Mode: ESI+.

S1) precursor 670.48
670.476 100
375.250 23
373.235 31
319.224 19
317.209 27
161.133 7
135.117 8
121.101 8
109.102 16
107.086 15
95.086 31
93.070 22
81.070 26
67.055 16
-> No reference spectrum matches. No confident formula. Small ions: 161.133 C12H17+, 135.117 C10H15+, 109.102 C8H13+, 107.086 C8H11+, 95.086 C7H11+, 93.070 C7H9+, 81.070 C6H9+, 67.055 C5H7+. It comes off at 7.7 min.

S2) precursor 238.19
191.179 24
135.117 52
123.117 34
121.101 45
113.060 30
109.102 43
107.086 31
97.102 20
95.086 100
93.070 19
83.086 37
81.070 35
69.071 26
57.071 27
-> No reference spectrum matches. No confident formula. Small ions: 135.117 C10H15+, 123.117 C9H15+, 109.102 C8H13+, 107.086 C8H11+, 97.102 C7H13+, 95.086 C7H11+, 93.070 C7H9+, 83.086 C6H11+, 81.070 C6H9+. It comes off at 5.8 min.

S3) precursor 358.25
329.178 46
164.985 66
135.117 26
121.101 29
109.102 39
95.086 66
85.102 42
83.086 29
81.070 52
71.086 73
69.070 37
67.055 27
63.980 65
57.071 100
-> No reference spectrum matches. No confident formula. Small ions: 135.117 C10H15+, 109.102 C8H13+, 95.086 C7H11+, 85.102 C6H13+, 83.086 C6H11+, 81.070 C6H9+, 69.070 C5H9+, 67.055 C5H7+. It comes off at 7.4 min.

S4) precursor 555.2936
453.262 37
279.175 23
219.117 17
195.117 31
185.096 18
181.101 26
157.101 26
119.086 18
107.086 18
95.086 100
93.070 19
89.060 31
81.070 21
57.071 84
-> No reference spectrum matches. No confident formula. Small ions: 157.101 C12H13+, 119.086 C9H11+, 107.086 C8H11+, 95.086 C7H11+, 93.070 C7H9+, 89.060 C4H9O2+, 81.070 C6H9+. Commonly read as 89.060 (polyethylene glycol unit), though other structures fit. It comes off at 7.0 min.

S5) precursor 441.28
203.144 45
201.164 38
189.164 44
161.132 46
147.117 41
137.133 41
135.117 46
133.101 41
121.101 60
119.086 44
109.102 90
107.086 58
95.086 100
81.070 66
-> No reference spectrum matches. No confident formula. Small ions: 161.132 C12H17+, 147.117 C11H15+, 137.133 C10H17+, 135.117 C10H15+, 133.101 C10H13+, 119.086 C9H11+, 109.102 C8H13+, 107.086 C8H11+, 95.086 C7H11+, 81.070 C6H9+. It comes off at 6.6 min.

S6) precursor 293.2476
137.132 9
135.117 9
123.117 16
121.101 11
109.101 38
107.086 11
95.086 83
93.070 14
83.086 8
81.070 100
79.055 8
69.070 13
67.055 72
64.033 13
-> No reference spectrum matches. No confident formula. Small ions: 135.117 C10H15+, 123.117 C9H15+, 109.101 C8H13+, 107.086 C8H11+, 95.086 C7H11+, 93.070 C7H9+, 83.086 C6H11+, 81.070 C6H9+, 79.055 C6H7+, 69.070 C5H9+. It comes off at 6.6 min.

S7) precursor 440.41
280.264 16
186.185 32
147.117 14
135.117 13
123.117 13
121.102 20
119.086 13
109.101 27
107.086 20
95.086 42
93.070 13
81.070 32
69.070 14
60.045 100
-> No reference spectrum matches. No confident formula. Small ions: 147.117 C11H15+, 135.117 C10H15+, 123.117 C9H15+, 119.086 C9H11+, 109.101 C8H13+, 107.086 C8H11+, 95.086 C7H11+, 93.070 C7H9+, 81.070 C6H9+, 69.070 C5H9+. It comes off at 6.8 min.

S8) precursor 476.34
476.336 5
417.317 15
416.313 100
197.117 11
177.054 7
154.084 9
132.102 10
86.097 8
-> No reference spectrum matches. No confident formula. Small ions: 132.102 C6H14NO2+, 86.097 C5H12N+. It comes off at 7.1 min.

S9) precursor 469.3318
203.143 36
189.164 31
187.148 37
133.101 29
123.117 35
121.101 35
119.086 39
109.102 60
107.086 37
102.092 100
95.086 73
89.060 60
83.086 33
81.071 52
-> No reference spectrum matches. No confident formula. Small ions: 133.101 C10H13+, 123.117 C9H15+, 119.086 C9H11+, 109.102 C8H13+, 107.086 C8H11+, 102.092 C5H12NO+, 95.086 C7H11+, 89.060 C4H9O2+, 83.086 C6H11+, 81.071 C6H9+. Commonly read as 89.060 (polyethylene glycol unit), though other structures fit. It comes off at 6.9 min.

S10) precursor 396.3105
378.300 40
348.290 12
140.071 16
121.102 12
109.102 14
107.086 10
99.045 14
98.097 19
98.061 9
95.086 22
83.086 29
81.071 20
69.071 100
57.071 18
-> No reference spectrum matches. No confident formula. Small ions: 140.071 C7H10NO2+, 109.102 C8H13+, 107.086 C8H11+, 99.045 C5H7O2+, 98.097 C6H12N+, 98.061 C5H8NO+, 95.086 C7H11+, 83.086 C6H11+, 81.071 C6H9+. It comes off at 7.4 min.

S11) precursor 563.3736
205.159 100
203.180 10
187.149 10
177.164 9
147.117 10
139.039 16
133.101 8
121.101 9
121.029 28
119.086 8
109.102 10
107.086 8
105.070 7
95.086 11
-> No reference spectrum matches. No confident formula. Small ions: 147.117 C11H15+, 139.039 C7H7O3+, 133.101 C10H13+, 119.086 C9H11+, 109.102 C8H13+, 107.086 C8H11+, 105.070 C8H9+, 95.086 C7H11+. It comes off at 6.7 min.

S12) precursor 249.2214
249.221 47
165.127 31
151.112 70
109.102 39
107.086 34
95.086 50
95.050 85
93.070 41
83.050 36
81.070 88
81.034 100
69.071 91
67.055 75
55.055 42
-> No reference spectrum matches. No confident formula. Small ions: 165.127 C11H17O+, 151.112 C10H15O+, 109.102 C8H13+, 107.086 C8H11+, 95.086 C7H11+, 95.050 C6H7O+, 93.070 C7H9+, 83.050 C5H7O+, 81.070 C6H9+, 81.034 C5H5O+. It comes off at 6.0 min.

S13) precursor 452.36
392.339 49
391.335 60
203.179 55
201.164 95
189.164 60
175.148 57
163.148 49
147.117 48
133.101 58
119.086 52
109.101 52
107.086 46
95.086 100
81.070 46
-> [M+H-H2O]+ of C31H48O3, probably methyl betulonate, C=C(C)C1CCC2(C(=O)OC)CCC3(C)C(CCC4C5(C)CCC(=O)C(C)(C)C5CCC43C)C12. What was isolated is the M+1 isotope of that ion. It comes off at 7.7 min.

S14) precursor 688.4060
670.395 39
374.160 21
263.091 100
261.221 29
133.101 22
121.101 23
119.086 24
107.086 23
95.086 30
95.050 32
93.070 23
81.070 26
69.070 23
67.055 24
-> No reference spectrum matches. No confident formula. Small ions: 133.101 C10H13+, 119.086 C9H11+, 107.086 C8H11+, 95.086 C7H11+, 95.050 C6H7O+, 93.070 C7H9+, 81.070 C6H9+, 69.070 C5H9+. It comes off at 6.1 min.

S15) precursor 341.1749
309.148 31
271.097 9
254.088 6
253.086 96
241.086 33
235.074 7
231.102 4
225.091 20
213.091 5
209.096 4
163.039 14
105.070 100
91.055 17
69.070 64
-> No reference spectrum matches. No confident formula. Small ions: 105.070 C8H9+, 91.055 C7H7+, 69.070 C5H9+. Commonly read as 91.055 (benzyl or tropylium), though other structures fit. It comes off at 6.0 min.

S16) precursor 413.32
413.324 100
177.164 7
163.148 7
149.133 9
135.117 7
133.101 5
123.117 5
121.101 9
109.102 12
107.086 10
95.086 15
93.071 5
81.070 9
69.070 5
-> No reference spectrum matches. No confident formula. Small ions: 163.148 C12H19+, 149.133 C11H17+, 135.117 C10H15+, 133.101 C10H13+, 123.117 C9H15+, 109.102 C8H13+, 107.086 C8H11+, 95.086 C7H11+, 81.070 C6H9+, 69.070 C5H9+. It comes off at 7.6 min.

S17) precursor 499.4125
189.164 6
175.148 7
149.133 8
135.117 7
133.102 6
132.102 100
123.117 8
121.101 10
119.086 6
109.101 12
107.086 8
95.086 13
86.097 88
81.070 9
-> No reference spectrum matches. No confident formula. Small ions: 149.133 C11H17+, 135.117 C10H15+, 133.102 C10H13+, 132.102 C6H14NO2+, 123.117 C9H15+, 119.086 C9H11+, 109.101 C8H13+, 107.086 C8H11+, 95.086 C7H11+, 86.097 C5H12N+, 81.070 C6H9+. Commonly read as 86.097 (leucine or isoleucine immonium), though other structures fit. It comes off at 7.1 min.

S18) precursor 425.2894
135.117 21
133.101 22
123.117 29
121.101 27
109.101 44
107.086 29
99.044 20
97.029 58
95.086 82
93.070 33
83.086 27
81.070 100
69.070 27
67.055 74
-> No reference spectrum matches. No confident formula. Small ions: 135.117 C10H15+, 133.101 C10H13+, 123.117 C9H15+, 109.101 C8H13+, 107.086 C8H11+, 99.044 C5H7O2+, 97.029 C5H5O2+, 95.086 C7H11+, 93.070 C7H9+, 83.086 C6H11+, 81.070 C6H9+, 69.070 C5H9+, 67.055 C5H7+. It comes off at 5.9 min.

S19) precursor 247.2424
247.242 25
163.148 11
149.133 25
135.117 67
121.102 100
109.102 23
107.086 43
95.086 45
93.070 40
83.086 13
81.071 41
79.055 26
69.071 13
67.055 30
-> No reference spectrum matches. No confident formula. Small ions: 163.148 C12H19+, 149.133 C11H17+, 135.117 C10H15+, 109.102 C8H13+, 107.086 C8H11+, 95.086 C7H11+, 93.070 C7H9+, 83.086 C6H11+, 81.071 C6H9+. It comes off at 7.5 min.

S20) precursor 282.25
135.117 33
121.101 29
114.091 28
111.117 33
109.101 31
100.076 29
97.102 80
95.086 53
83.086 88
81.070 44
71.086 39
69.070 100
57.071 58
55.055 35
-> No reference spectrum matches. No confident formula. Small ions: 81.070 C6H9+, 71.086 C5H11+, 69.070 C5H9+. It comes off at 7.3 min.

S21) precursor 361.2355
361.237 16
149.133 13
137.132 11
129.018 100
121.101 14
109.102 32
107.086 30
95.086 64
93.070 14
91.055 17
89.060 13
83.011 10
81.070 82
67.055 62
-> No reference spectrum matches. No confident formula. Small ions: 149.133 C11H17+, 129.018 C5H5O4+, 109.102 C8H13+, 107.086 C8H11+, 93.070 C7H9+, 91.055 C7H7+, 89.060 C4H9O2+, 81.070 C6H9+, 67.055 C5H7+. Commonly read as 91.055 (benzyl or tropylium), though other structures fit. It comes off at 6.6 min.

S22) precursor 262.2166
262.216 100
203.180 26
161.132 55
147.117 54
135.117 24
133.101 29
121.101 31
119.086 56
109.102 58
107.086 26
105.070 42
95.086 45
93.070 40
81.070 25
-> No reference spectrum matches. No confident formula. Small ions: 161.132 C12H17+, 147.117 C11H15+, 135.117 C10H15+, 133.101 C10H13+, 119.086 C9H11+, 109.102 C8H13+, 107.086 C8H11+, 105.070 C8H9+, 95.086 C7H11+, 93.070 C7H9+, 81.070 C6H9+. It comes off at 6.1 min.

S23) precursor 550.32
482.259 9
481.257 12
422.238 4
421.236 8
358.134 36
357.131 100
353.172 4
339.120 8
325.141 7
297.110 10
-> [M+Na]+ of C32H46O6; a weak lead is C=C(C)C(CC=C(C)C)CC1(CC=C(C)C)C(=O)C2=C(OC(C)C(C)C2=O)C(C(CCC)CC(=O)O)=C1O or something close to it. What was isolated is the M+1 isotope of that ion. It comes off at 7.4 min.

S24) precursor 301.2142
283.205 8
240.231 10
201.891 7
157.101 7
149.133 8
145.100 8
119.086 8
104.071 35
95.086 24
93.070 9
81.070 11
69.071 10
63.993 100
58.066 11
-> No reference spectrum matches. No confident formula. Small ions: 149.133 C11H17+, 119.086 C9H11+, 104.071 C4H10NO2+, 95.086 C7H11+, 93.070 C7H9+, 81.070 C6H9+, 58.066 C3H8N+. It comes off at 6.6 min.

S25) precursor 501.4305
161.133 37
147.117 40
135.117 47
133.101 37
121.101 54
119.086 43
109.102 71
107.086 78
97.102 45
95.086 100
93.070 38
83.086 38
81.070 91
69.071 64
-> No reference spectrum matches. No confident formula. Small ions: 161.133 C12H17+, 147.117 C11H15+, 135.117 C10H15+, 133.101 C10H13+, 119.086 C9H11+, 109.102 C8H13+, 107.086 C8H11+, 97.102 C7H13+, 95.086 C7H11+, 93.070 C7H9+, 83.086 C6H11+, 81.070 C6H9+. It comes off at 6.1 min.

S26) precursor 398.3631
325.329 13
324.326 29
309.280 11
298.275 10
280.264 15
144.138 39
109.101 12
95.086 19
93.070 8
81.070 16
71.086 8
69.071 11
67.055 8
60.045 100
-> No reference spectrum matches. No confident formula. Small ions: 144.138 C8H18NO+, 109.101 C8H13+, 95.086 C7H11+, 93.070 C7H9+, 81.070 C6H9+. It comes off at 6.2 min.

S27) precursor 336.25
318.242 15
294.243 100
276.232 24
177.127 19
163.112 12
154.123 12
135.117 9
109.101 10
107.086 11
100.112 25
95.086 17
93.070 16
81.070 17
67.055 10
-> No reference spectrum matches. No confident formula. Small ions: 154.123 C9H16NO+, 135.117 C10H15+, 109.101 C8H13+, 107.086 C8H11+, 100.112 C6H14N+, 95.086 C7H11+, 93.070 C7H9+, 81.070 C6H9+. It comes off at 5.8 min.

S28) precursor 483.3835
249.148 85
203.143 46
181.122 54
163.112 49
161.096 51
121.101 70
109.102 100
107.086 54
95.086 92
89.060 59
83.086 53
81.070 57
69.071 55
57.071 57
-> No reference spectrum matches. No confident formula. Small ions: 163.112 C11H15O+, 109.102 C8H13+, 107.086 C8H11+, 95.086 C7H11+, 89.060 C4H9O2+, 83.086 C6H11+, 81.070 C6H9+. Commonly read as 89.060 (polyethylene glycol unit), though other structures fit. It comes off at 7.6 min.

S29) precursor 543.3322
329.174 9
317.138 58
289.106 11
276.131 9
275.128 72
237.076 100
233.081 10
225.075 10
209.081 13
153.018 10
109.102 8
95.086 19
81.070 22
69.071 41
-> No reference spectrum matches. No confident formula. Small ions: 109.102 C8H13+, 95.086 C7H11+, 81.070 C6H9+. It comes off at 6.3 min.

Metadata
Organism or sample type: Euphorbiaceae
Mass spectrometer: Q-Exactive Plus
Preparation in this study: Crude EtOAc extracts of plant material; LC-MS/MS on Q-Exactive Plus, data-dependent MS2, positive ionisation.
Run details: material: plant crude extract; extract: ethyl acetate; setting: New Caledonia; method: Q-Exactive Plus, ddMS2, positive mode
Data set: New Caledonian Euphorbiaceae part2
